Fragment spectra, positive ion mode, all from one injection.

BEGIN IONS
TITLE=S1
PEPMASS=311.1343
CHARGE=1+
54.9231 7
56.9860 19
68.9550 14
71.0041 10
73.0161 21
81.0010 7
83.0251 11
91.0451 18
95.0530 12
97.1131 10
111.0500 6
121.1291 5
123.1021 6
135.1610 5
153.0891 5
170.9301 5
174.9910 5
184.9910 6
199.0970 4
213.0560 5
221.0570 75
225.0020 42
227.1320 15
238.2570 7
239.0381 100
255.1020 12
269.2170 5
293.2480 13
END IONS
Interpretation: Likely siloxane background ion. This scan alone may not settle the call. Confidence 0.93. It comes off at 1045 s.

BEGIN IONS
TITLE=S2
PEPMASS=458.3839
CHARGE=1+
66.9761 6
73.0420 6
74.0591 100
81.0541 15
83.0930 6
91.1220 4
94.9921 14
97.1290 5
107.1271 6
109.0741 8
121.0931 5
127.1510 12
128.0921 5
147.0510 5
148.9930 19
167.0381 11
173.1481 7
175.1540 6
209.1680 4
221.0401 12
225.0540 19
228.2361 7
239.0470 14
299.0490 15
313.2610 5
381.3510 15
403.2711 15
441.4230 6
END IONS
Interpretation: Best ion formula, uncertain: C26H52NO5+. It comes off at 1045 s.

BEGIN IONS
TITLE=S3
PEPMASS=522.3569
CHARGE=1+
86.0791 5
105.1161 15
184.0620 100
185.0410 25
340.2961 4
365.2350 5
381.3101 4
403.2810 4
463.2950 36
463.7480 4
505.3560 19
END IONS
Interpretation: Best ion formula, uncertain: C26H53NO7P+. This scan alone may not settle the call. It comes off at 1045 s.

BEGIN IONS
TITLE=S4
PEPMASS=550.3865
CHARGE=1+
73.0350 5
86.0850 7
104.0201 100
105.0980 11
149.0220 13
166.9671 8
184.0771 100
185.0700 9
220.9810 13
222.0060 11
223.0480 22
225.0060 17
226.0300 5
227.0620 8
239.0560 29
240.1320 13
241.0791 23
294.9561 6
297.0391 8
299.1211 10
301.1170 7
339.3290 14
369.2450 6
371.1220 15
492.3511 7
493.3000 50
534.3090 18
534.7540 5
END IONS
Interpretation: Best ion formula, uncertain: C28H57NO7P+. It comes off at 1045 s.

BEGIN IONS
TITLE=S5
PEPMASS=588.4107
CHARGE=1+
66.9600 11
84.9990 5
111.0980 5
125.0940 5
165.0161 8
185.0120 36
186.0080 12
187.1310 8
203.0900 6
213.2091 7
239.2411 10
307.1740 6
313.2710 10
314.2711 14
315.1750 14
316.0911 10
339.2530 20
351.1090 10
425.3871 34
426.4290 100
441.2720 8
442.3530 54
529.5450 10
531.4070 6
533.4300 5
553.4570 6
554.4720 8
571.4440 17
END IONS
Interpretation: Best ion formula, uncertain: C31H58NO9+. Another ion of the same compound would help confirm this. It comes off at 1046 s.

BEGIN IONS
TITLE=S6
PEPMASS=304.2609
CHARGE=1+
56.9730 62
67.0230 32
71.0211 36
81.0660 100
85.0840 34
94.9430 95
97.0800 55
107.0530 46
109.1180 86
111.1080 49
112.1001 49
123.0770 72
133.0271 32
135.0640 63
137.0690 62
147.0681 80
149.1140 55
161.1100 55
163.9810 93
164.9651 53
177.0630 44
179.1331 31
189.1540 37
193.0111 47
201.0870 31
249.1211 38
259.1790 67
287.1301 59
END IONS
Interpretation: Best ion formula, uncertain: C18H35NNaO+. Another ion of the same compound would help confirm this. Much of the strong signal is not assigned to this ion. It comes off at 1046 s.

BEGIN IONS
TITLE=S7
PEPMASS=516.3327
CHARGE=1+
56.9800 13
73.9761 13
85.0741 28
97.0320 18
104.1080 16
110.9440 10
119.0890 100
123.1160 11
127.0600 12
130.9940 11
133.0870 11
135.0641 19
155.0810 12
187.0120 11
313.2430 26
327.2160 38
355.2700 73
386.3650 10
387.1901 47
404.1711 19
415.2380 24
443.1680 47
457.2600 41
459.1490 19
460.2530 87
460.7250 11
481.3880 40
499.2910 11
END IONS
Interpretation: No formula scored well. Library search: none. It comes off at 1046 s.

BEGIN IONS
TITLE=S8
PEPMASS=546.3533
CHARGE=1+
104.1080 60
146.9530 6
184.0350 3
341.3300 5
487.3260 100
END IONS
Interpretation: Ion formula C26H54NNaO7P+; adduct and structure open. This scan alone may not settle the call. Much of the strong signal is not assigned to this ion. It comes off at 1046 s.

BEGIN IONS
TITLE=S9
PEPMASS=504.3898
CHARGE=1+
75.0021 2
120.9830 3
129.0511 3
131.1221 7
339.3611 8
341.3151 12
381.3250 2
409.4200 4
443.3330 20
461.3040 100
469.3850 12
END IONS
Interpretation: Ion formula C27H54NO7+; adduct and structure open. This scan alone may not settle the call. Much of the strong signal is not assigned to this ion. It comes off at 1046 s.

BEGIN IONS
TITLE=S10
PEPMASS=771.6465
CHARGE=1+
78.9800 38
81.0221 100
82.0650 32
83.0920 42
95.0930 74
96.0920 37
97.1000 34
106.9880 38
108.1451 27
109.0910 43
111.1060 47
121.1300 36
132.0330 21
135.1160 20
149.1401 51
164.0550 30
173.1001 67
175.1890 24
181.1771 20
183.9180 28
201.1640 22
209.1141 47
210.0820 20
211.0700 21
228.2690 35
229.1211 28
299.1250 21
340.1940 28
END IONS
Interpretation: No formula scored well. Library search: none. It comes off at 1046 s.

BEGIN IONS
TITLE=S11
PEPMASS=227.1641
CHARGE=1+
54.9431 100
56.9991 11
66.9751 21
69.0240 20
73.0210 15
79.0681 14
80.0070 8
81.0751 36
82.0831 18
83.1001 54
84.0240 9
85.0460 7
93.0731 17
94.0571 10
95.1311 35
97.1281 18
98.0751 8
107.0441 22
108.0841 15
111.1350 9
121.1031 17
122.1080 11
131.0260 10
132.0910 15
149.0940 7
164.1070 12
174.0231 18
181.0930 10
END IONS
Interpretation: Ion formula C13H23O3+; adduct and structure open. This scan alone may not settle the call. Much of the strong signal is not assigned to this ion. It comes off at 1046 s.

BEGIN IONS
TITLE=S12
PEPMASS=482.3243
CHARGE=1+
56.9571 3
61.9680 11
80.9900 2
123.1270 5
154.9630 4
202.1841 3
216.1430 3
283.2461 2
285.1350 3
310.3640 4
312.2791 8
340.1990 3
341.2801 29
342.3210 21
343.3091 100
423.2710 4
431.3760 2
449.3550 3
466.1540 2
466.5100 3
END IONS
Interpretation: Ion formula C23H49NO7P+; adduct and structure open. This scan alone may not settle the call. It comes off at 1046 s.

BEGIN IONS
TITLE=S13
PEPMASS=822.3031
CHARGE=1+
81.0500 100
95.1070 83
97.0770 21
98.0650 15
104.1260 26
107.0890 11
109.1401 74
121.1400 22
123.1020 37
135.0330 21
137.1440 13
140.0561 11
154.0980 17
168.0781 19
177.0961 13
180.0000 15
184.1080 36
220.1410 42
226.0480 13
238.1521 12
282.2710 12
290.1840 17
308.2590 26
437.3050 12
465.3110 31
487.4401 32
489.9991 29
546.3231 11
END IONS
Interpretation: No formula scored well. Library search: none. It comes off at 1046 s.

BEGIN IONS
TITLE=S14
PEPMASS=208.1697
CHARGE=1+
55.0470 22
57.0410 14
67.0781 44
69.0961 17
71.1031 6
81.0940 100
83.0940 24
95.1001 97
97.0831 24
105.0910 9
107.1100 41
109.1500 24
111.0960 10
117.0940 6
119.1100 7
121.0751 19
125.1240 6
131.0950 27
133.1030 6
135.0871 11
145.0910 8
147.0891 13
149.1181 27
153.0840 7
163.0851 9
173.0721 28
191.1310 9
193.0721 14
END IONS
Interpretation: Best ion formula, uncertain: C13H22NO+. Much of the strong signal is not assigned to this ion. It comes off at 1046 s.

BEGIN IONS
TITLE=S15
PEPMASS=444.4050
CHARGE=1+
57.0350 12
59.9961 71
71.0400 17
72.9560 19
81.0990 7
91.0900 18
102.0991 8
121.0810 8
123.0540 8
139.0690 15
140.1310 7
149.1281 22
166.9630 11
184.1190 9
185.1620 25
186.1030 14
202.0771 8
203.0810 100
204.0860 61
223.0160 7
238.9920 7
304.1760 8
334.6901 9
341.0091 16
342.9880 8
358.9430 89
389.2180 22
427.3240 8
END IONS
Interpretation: Ion formula C26H54NO4+; adduct and structure open. This scan alone may not settle the call. Much of the strong signal is not assigned to this ion. It comes off at 1046 s.

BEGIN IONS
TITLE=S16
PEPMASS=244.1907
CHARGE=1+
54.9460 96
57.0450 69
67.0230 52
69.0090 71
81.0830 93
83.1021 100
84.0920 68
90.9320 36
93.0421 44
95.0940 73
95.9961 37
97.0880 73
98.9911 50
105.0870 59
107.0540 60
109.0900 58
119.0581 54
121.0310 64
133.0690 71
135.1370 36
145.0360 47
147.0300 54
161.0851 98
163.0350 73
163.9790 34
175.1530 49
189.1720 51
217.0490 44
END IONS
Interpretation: Best ion formula, uncertain: C13H26NO3+. Much of the strong signal is not assigned to this ion. It comes off at 1046 s.

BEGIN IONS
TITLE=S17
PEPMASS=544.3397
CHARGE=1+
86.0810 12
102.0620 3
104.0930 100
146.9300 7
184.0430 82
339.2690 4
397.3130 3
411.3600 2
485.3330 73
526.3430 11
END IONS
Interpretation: Ion formula C28H51NO7P+; adduct and structure open. This scan alone may not settle the call. It comes off at 1046 s.

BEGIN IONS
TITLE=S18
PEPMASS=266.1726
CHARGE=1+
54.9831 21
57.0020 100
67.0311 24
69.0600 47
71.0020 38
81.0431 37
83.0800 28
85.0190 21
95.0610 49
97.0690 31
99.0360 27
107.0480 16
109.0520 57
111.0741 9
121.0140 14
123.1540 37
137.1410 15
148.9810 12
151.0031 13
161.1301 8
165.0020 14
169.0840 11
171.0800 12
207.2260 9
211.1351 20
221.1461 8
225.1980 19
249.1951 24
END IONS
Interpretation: Best ion formula, uncertain: C13H25NNaO3+. Another ion of the same compound would help confirm this. Much of the strong signal is not assigned to this ion. It comes off at 1047 s.

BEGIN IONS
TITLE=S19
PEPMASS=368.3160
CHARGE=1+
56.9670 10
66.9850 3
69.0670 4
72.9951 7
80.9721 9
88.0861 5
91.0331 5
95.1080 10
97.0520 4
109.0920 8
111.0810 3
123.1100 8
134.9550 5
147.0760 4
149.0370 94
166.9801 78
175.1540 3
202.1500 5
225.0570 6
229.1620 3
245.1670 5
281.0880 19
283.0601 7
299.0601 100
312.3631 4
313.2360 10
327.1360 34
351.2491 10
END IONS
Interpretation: Ion formula C22H42NO3+; adduct and structure open. This scan alone may not settle the call. Much of the strong signal is not assigned to this ion. It comes off at 1047 s.

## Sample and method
Sample origin: Homo sapiens
Acquired on: Orbitrap Eclipse
Material: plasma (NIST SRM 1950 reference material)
Method: MS/MS in quadrupole linear ion trap
Title: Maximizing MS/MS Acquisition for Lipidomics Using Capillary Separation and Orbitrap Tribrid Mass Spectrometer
